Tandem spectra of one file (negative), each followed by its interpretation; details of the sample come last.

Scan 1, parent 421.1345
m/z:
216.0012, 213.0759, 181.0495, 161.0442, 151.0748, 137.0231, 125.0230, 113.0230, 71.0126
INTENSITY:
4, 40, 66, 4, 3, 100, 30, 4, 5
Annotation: Ion C17H25O12-, likely [M+HCOO]- of C16H24O10; structure open.

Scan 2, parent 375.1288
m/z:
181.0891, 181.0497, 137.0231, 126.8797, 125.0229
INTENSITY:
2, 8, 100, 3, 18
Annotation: Composition C16H23O10-; not identified further. Another ion of the same compound would help confirm this.

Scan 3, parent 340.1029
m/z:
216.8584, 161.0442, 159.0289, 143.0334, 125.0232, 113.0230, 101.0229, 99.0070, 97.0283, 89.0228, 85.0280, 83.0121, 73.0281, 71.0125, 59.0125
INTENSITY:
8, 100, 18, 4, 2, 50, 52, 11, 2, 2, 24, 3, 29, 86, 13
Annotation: Composition C15H18NO8-; not identified further.
